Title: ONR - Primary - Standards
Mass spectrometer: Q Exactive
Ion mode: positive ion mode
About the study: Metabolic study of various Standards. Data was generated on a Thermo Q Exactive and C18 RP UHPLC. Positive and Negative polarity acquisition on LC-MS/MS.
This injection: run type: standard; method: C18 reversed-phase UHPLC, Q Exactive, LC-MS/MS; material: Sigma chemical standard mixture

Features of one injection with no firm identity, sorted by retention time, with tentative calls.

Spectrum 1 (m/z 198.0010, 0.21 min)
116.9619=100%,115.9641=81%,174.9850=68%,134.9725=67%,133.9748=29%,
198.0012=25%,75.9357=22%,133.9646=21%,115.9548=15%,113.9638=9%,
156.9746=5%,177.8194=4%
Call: Likely inorganic or metal-containing ion. Estimated probability 0.80.

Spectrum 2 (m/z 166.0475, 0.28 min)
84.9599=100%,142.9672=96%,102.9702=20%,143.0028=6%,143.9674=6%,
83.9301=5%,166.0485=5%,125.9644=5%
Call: Best ion formula, uncertain: C6H9NNaO3+. This ion alone may not settle the call. Some main peaks are unassigned, so the spectrum may be mixed.

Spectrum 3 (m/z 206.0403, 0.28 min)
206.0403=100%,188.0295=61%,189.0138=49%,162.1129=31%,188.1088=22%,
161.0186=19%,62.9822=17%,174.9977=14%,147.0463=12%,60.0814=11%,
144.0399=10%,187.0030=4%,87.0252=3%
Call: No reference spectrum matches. Formula: undetermined. Neutral losses: NH3 to 189.0138, H2O to 188.0295, CH5N to 174.9977, CH3NO to 161.0186.

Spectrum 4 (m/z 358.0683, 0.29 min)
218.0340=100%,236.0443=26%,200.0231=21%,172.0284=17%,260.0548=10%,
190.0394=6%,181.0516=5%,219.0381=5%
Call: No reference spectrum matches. Formula candidates: C11H17N3NaO7S+ 0.16.

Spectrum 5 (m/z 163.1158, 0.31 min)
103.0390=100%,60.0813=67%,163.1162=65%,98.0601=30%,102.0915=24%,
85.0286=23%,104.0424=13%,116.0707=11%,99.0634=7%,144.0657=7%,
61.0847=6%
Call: Composition C7H16NO3+; not identified further. What was isolated is the M+1 isotope of that ion. Estimated probability 0.95.

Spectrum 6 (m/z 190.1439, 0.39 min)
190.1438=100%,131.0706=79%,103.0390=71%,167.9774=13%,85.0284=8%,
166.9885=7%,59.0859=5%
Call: Likely [(2R)-4-ethoxy-2-hydroxy-4-oxobutyl]-trimethylazanium, CCOC(=O)CC(O)C[N+](C)(C)C (C9H20NO3, [M]+). Estimated probability 0.70.
Candidates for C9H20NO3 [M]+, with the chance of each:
[(2R)-4-ethoxy-2-hydroxy-4-oxobutyl]-trimethylazanium, CCOC(=O)CC(O)C[N+](C)(C)C, p=0.70
not listed, p=0.30

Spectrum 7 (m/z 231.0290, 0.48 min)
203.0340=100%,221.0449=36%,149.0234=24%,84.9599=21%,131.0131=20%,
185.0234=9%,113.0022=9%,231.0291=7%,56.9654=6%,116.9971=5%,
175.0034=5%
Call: Best ion formula, uncertain: C12H7O5+. Estimated probability 0.64.

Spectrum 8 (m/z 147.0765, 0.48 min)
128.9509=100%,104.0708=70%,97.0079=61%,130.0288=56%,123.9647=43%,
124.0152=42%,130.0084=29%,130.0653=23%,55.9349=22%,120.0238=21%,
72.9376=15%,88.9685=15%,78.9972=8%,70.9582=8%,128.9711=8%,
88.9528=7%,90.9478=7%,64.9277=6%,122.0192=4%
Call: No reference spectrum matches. Formula: undetermined. Neutral losses: HNCO to 104.0708.

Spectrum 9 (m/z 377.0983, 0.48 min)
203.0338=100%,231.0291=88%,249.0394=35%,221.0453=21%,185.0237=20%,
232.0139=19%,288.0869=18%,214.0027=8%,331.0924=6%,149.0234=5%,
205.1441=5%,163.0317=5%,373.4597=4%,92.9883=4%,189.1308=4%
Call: Best ion formula, uncertain: C17H17N2O8+. Estimated probability 0.64.
Candidates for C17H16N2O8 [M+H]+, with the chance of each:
NC(=O)CCC(NC(=O)c1cc(=O)c(O)c2c(O)c(O)ccc2c1)C(=O)O (in silico), p=0.12
not listed, p=0.88

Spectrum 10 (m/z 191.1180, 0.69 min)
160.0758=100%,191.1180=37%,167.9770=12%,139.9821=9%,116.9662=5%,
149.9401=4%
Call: Ion C11H15N2O+, likely [M+H]+ of C11H14N2O; structure open. Estimated probability 0.74.
Candidates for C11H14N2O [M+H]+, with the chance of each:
N-Methylserotonin, CNCCc1c[nH]c2ccc(O)cc12, p=0.17
3-(1,3-benzoxazol-2-yl)-N-methylpropan-1-amine, CNCCCc1nc2ccccc2o1, p=0.08
2-HO-NMT, CNCCC1C(=O)Nc2ccccc21, p=0.08
not listed, p=0.67

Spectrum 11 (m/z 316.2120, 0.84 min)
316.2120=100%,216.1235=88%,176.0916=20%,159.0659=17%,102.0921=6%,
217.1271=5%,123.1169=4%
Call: Tentatively COC(=O)CCC(=O)OCCN1C(C)(C)CC(O)CC1(C)C or a related isomer (C16H29NO5, [M+H]+). Estimated probability 0.52.
Candidates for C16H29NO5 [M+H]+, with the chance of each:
COC(=O)CCC(=O)OCCN1C(C)(C)CC(O)CC1(C)C, p=0.37
C=C(CC(=O)OC)OOCCN1C(C)(C)CC(O)CC1(C)C, p=0.06
COC(=O)CCC(=O)OCCN1C(C)(C)CCC(O)C1(C)C, p=0.03
not listed, p=0.54

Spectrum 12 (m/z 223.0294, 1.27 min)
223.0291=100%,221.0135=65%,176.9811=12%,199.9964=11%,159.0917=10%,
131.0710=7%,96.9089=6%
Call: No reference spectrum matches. Formula: undetermined.

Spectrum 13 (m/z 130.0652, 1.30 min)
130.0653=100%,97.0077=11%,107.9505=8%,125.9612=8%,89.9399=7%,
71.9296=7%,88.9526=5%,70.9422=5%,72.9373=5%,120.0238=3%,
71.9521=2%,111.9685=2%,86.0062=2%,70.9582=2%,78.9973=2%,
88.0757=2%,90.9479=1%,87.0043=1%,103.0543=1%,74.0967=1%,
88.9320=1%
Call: Best ion formula, uncertain: C9H8N+.

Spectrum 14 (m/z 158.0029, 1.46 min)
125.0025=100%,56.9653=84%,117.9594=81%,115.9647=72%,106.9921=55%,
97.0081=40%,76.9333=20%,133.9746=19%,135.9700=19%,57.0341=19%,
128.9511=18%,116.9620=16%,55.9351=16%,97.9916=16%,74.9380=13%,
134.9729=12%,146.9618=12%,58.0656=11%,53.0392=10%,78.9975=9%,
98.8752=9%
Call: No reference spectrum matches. Formula: undetermined.

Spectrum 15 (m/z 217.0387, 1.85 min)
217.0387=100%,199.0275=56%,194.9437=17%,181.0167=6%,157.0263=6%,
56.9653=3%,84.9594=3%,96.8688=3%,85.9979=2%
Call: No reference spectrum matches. Formula: undetermined. Neutral losses: H2O to 199.0275, 2 H2O to 181.0167.

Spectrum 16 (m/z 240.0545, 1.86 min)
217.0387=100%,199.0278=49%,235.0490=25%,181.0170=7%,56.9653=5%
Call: Likely metal adduct ion. Estimated probability 0.58.

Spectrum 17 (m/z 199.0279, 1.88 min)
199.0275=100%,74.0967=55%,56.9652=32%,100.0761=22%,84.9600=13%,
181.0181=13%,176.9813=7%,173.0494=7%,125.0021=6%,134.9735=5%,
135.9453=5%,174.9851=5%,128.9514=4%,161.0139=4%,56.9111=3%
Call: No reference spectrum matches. Formula: undetermined. Neutral losses: H2O to 181.0181.

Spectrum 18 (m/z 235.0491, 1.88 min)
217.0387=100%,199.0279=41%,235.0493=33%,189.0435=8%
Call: Likely metal adduct ion. Estimated probability 0.75.

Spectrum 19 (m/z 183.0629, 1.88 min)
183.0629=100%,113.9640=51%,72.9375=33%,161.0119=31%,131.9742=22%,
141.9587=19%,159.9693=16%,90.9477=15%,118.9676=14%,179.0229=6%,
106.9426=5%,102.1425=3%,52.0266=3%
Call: Best ion formula, uncertain: C7H12NaO4+. Some main peaks are unassigned, so the spectrum may be mixed.

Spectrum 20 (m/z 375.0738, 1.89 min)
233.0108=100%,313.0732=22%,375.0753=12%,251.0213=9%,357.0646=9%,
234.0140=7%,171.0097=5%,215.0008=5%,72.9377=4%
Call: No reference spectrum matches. Formula candidates: C14H16N4NaO5S+ 0.10.

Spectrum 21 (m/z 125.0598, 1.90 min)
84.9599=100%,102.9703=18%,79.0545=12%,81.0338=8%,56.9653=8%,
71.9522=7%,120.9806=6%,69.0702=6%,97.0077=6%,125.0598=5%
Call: Best ion formula, uncertain: C7H9O2+. The call may need more than this one scan. Some main peaks are unassigned, so the spectrum may be mixed.

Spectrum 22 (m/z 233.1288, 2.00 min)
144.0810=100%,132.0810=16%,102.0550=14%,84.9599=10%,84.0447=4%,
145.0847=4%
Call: Ion C13H17N2O2+, likely [M+H]+ of C13H16N2O2; structure open. Likely class: Indoles and derivatives. Estimated probability 0.85.
